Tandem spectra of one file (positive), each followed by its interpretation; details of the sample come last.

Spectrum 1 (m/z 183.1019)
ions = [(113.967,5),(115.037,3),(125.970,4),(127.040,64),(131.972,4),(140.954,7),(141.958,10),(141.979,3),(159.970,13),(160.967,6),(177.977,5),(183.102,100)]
Composition C10H15O3+; not identified further. A better scan would help confirm this. It comes off at 5.7 min.

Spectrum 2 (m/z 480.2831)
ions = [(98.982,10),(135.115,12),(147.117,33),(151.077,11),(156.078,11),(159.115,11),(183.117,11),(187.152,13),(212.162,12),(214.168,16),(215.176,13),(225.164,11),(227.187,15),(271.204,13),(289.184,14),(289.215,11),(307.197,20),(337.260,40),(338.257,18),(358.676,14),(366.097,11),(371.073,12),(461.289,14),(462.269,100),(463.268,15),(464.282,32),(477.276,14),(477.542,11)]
Small ions: 147.117 C11H15+. It comes off at 5.7 min.

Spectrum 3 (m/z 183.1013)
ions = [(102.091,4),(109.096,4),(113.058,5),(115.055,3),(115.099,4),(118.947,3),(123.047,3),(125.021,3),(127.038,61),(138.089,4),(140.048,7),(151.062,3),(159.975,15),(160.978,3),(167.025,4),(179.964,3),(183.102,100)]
Composition C10H15O3+; not identified further. A better scan would help confirm this. It comes off at 5.7 min.

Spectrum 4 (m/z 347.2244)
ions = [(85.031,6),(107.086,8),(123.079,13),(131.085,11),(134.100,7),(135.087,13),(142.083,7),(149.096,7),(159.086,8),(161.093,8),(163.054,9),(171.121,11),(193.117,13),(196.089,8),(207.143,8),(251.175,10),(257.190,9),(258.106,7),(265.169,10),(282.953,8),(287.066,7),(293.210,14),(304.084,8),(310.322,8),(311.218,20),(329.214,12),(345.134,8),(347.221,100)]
Tentative composition C21H31O4+. A better scan would help confirm this. It comes off at 5.7 min.

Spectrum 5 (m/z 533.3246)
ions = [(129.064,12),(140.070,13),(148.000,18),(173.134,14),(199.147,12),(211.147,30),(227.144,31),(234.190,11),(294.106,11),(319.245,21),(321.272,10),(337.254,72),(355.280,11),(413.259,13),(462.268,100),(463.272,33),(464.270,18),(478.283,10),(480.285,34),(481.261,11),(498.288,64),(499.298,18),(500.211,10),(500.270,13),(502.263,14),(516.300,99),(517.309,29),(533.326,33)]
[M+NH4]+ of C26H45NO7S; probably Taurocholic acid, CC(CCC(=O)NCCS(=O)(=O)O)C1CCC2C3C(O)CC4CC(O)CCC4(C)C3CC(O)C12C or a near isomer. Likely class: Steroids and steroid derivatives. (p = 0.78). It comes off at 5.8 min.
Possible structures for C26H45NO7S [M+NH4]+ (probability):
- Taurocholic acid, CC(CCC(=O)NCCS(=O)(=O)O)C1CCC2C3C(O)CC4CC(O)CCC4(C)C3CC(O)C12C: 0.30
- CC(CCC(=O)NCCS(=O)(=O)O)C1CCC2C3(O)CCC4CC(O)CCC4(C)C3CC(O)C12C: 0.09
- CC(CCC(=O)NCCS(=O)(=O)O)C1CCC2C3C(O)CC4CC(O)CCC4(C)C3(O)CCC12C: 0.05
- CC1CC(O)CC2CC(O)C3C(CC(O)C4(C)C(C(C)CCC(=O)NCCS(=O)(=O)O)CCC34)C12: 0.05
- CC(CCC(=O)NCCS(=O)(=O)O)C1C(O)CC2C3C(O)CC4CC(O)CCC4(C)C3CCC21C: 0.04
- other: 0.47
Annotated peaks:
- 140.070: C7H10NO2+
- 173.134: C13H17+
- 227.144: C16H19O+
- 234.190: C12H28NOS+
- 319.245: C21H35S+
- 355.280: C20H39N2OS+ (loss of C6H10O6)
- 413.259: C19H41O7S+ (loss of C7H8N2)
- 462.268: C26H40NO4S+ (loss of H9NO3)
- 478.283: C23H44NO7S+ (loss of C3H5N)
- 498.288: C26H44NO6S+ (loss of H2O + NH3)
- 499.298: C26H45NO6S+•
- 516.300: C26H46NO7S+ (loss of NH3)
- 517.309: C26H47NO7S+•
- 533.326: precursor

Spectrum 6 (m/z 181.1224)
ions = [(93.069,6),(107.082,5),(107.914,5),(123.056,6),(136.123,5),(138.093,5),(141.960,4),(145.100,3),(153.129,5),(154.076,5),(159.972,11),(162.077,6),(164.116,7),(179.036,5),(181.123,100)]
Tentative composition C11H17O2+. It comes off at 5.8 min.

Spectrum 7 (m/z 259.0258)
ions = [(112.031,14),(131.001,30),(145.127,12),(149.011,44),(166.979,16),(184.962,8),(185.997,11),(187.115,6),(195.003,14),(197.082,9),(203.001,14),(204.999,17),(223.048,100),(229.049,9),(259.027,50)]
Likely iron adduct ion: FeC9H15O5+. (p = 0.80). It comes off at 5.9 min.

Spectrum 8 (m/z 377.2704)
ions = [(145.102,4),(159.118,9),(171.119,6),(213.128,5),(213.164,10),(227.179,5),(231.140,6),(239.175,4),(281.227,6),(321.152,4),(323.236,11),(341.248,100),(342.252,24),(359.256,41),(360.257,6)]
Ion C23H37O4+, likely [M+H]+ of C23H36O4; structure open. A better scan would help confirm this. (p = 0.77). It comes off at 6.1 min.
Possible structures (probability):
- Norcholic acid, CC(CC(=O)O)C1CCC2C3C(O)CC4CC(O)CCC4(C)C3CC(O)C12C as [M+H-H2O]+: 0.07
- CC(CC(=O)O)C1CCC2C3C=CC4CC(O)CCC4(C)C3CC(O)C12C as [M+H]+: 0.04
- other: 0.89
Annotated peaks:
- 145.102: C11H13+
- 159.118: C12H15+
- 213.164: C16H21+ (loss of C7H16O4)
- 227.179: C17H23+ (loss of C6H14O4)
- 281.227: C21H29+ (loss of C2H8O4)
- 341.248: C23H33O2+ (loss of 2 H2O)

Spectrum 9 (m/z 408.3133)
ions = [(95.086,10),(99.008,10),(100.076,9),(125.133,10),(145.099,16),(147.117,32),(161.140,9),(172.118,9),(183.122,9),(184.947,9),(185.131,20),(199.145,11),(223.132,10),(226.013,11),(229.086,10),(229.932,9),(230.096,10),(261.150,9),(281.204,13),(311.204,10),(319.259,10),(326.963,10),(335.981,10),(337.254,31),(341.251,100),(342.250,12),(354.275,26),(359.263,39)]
Composition C24H42NO4+; not identified further. A better scan would help confirm this. It comes off at 6.1 min.

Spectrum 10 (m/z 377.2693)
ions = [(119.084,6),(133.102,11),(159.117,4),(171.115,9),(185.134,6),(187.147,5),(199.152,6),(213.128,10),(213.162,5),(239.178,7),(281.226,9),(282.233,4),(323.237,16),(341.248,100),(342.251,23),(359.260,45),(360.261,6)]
Ion C23H37O4+, likely [M+H]+ of C23H36O4; structure open. A better scan would help confirm this. (p = 0.77). It comes off at 6.1 min.
Possible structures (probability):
- Norcholic acid, CC(CC(=O)O)C1CCC2C3C(O)CC4CC(O)CCC4(C)C3CC(O)C12C as [M+H-H2O]+: 0.07
- CC(CC(=O)O)C1CCC2C3C=CC4CC(O)CCC4(C)C3CC(O)C12C as [M+H]+: 0.04
- other: 0.89
Annotated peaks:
- 133.102: C10H13+
- 159.117: C12H15+
- 281.226: C21H29+ (loss of C2H8O4)
- 323.237: C23H31O+ (loss of 3 H2O)
- 341.248: C23H33O2+ (loss of 2 H2O)
- 359.260: C23H35O3+ (loss of H2O)

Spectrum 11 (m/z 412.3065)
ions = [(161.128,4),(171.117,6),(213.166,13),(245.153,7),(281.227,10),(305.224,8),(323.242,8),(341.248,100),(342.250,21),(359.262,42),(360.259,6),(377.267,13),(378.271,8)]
[M+NH4]+ of C23H38O5; a weak lead is Norcholic acid, CC(CC(=O)O)C1CCC2C3C(O)CC4CC(O)CCC4(C)C3CC(O)C12C or something close to it. A better scan would help confirm this. (p = 0.54). It comes off at 6.1 min.
Possible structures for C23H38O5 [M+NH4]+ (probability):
- Norcholic acid, CC(CC(=O)O)C1CCC2C3C(O)CC4CC(O)CCC4(C)C3CC(O)C12C: 0.17
- CC(CCC(=O)O)C1CCC2C1C(O)CC1C2C(O)CC2CC(O)CCC21C: 0.06
- CC(CCC(=O)O)C1CCC2C3C(O)CC4CC(O)CCC4C3CC(O)C12C: 0.04
- CC12CCC(O)CC1CC(O)C1C2CC(O)C2(C)C(CCCC(=O)O)CCC12: 0.03
- other: 0.70
Annotated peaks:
- 171.117: C13H15+
- 281.227: C21H29+ (loss of C2H13NO5)
- 341.248: C23H33O2+ (loss of H9NO3)

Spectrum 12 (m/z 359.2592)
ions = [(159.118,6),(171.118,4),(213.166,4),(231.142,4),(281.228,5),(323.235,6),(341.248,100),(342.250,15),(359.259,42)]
[M+H-2H2O]+ of C23H38O5; probably Norcholic acid, CC(CC(=O)O)C1CCC2C3C(O)CC4CC(O)CCC4(C)C3CC(O)C12C or a near isomer. Likely class: Steroids and steroid derivatives. (p = 0.87). It comes off at 6.1 min.
Possible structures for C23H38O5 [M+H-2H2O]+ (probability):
- Norcholic acid, CC(CC(=O)O)C1CCC2C3C(O)CC4CC(O)CCC4(C)C3CC(O)C12C: 0.38
- Noravicholic acid, CC(CC(=O)O)C1C(O)CC2C3C(O)CC4CC(O)CCC4(C)C3CCC21C: 0.05
- other: 0.57
Annotated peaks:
- 159.118: C12H15+
- 171.118: C13H15+ (loss of C10H20O3)
- 281.228: C21H29+ (loss of C2H6O3)
- 341.248: C23H33O2+ (loss of H2O)
- 359.259: precursor

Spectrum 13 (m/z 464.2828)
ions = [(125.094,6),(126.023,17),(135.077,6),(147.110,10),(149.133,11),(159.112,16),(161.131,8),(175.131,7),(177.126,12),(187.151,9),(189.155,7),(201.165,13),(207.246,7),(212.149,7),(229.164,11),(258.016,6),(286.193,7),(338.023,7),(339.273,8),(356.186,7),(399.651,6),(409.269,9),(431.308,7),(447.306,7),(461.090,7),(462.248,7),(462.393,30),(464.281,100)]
Composition C26H42NO4S+; not identified further. A better scan would help confirm this. It comes off at 6.2 min.

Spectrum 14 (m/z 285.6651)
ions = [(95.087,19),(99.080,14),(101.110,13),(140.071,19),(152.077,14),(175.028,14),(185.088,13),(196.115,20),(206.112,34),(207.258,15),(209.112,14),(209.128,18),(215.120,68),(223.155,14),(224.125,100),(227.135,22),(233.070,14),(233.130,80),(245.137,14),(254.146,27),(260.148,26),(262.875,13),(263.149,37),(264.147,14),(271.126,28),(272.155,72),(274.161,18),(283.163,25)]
No annotation. It comes off at 6.2 min.

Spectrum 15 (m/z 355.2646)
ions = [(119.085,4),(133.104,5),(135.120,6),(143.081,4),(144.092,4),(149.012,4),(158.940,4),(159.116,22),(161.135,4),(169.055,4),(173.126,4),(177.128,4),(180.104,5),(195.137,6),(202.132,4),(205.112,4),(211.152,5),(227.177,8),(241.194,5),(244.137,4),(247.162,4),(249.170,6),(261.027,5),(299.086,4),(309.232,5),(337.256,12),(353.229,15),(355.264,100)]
Tentative composition C24H35O2+. A better scan would help confirm this. It comes off at 6.2 min.

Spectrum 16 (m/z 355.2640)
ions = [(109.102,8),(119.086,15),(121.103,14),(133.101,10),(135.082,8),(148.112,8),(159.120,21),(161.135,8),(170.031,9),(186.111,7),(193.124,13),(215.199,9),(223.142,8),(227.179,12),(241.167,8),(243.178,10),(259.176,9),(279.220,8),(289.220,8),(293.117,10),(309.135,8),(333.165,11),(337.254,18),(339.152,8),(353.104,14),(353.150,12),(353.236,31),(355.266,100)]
Tentative composition C24H35O2+. Possibly formed in the source. It comes off at 6.3 min.

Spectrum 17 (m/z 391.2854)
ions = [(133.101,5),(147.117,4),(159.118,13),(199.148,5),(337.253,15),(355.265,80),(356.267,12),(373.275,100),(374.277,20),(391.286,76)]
[M+H-H2O]+ of C24H40O5; a weak lead is cholic acid, CC(CCC(=O)O)C1CCC2C3C(O)CC4CC(O)CCC4(C)C3CC(O)C12C or something close to it. Likely class: Steroids and steroid derivatives. (p = 0.58). It comes off at 6.3 min.
Possible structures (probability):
- 3beta-Hydroxy-11-oxo-5beta-cholan-24-oic Acid, CC(CCC(=O)O)C1CCC2C3CCC4CC(O)CCC4(C)C3C(=O)CC12C as [M+H]+: 0.06
- cholic acid, CC(CCC(=O)O)C1CCC2C3C(O)CC4CC(O)CCC4(C)C3CC(O)C12C as [M+H-H2O]+: 0.04
- 3a,7k-chenodeoxy-cholic-acid, CC(CCC(=O)O)C1CCC2C3C(=O)CC4CC(O)CCC4(C)C3CCC12C as [M+H]+: 0.04
- other: 0.86
Annotated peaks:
- 133.101: C10H13+
- 147.117: C11H15+
- 159.118: C12H15+
- 199.148: C15H19+ (loss of C9H20O4)
- 337.253: C24H33O+ (loss of 3 H2O)
- 355.265: C24H35O2+ (loss of 2 H2O)
- 373.275: C24H37O3+ (loss of H2O)
- 391.286: precursor

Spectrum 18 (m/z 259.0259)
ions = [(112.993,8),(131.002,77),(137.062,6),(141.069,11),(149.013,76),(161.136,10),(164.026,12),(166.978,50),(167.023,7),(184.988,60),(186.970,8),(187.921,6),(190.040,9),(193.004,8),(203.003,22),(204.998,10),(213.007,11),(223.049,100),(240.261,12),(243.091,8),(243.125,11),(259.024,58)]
Likely metal adduct ion. (p = 0.63). It comes off at 6.4 min.

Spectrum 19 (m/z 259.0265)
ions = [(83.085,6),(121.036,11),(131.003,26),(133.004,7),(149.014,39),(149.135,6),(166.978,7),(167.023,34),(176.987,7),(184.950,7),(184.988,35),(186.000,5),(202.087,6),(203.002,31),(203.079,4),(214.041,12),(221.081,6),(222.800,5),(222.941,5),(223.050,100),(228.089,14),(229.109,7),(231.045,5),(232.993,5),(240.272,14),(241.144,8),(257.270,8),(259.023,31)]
Likely metal adduct ion. (p = 0.63). It comes off at 6.5 min.

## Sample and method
Organism: Mus musculus
Instrument: maXis
Study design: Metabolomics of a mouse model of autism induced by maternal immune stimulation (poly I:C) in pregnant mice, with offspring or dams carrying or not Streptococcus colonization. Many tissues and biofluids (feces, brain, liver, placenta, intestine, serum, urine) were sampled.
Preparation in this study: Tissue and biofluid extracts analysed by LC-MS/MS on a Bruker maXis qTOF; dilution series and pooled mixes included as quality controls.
Material: liver
Treatment: poly I:C, Streptococcus
Dataset: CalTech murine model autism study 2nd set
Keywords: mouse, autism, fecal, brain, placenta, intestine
